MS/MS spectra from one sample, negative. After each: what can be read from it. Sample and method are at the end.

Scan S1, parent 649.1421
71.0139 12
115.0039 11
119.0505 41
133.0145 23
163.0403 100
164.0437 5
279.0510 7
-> Fragments with one fitting formula: 115.0039 C4H3O4-, 71.0139 C3H3O2-. CE 27.5.

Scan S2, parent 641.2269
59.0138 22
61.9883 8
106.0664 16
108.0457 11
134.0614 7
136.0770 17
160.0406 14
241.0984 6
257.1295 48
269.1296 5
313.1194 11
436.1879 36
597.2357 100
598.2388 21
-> Fragments with one fitting formula: 136.0770 C8H10NO-, 108.0457 C6H6NO-, 106.0664 C7H8N-, 59.0138 C2H3O2-. CE 27.5.

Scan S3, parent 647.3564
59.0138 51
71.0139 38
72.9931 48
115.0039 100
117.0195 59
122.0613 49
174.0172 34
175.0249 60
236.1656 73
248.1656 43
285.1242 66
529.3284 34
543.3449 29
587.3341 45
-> Fragments with one fitting formula: 122.0613 C7H8NO-, 115.0039 C4H3O4-, 72.9931 C2HO3-, 71.0139 C3H3O2-, 59.0138 C2H3O2-. CE 27.5.

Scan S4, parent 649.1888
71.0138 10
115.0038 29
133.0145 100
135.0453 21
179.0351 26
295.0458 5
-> Fragments with one fitting formula: 115.0038 C4H3O4-, 71.0138 C3H3O2-. CE 27.5.

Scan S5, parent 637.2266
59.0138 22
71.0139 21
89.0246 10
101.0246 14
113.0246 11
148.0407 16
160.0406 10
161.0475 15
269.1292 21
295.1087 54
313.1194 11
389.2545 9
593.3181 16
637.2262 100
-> Fragments with one fitting formula: 113.0246 C5H5O3-, 101.0246 C4H5O3-, 89.0246 C3H5O3-, 71.0139 C3H3O2-, 59.0138 C2H3O2-. Possible markers: 113.0246 (hexuronic acid or hexose fragment), 89.0246 (lactate). CE 27.5.

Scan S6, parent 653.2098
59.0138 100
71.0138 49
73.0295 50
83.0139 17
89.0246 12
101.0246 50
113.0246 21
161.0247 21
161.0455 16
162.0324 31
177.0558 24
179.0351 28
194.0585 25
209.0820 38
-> Tentative composition C30H37O16-. CE 27.5.

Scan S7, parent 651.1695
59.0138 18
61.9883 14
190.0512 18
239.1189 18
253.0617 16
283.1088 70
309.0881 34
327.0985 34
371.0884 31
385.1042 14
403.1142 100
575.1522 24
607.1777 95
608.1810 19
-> Fragments with one fitting formula: 59.0138 C2H3O2-. Formula candidates: C28H31N2O16-, score 0.17. CE 27.5.

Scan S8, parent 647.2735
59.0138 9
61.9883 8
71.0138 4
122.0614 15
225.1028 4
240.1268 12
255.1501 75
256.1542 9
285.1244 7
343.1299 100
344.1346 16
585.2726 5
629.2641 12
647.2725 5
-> Neutral losses: H2O to 629.2641. Fragments with one fitting formula: 122.0614 C7H8NO-, 59.0138 C2H3O2-. CE 27.5.

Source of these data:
Source given for the study: Carica papaya
Instrument: Q Exactive
Title: Reference metabolome of Carica papaya, several tissues, redundant spectra removed
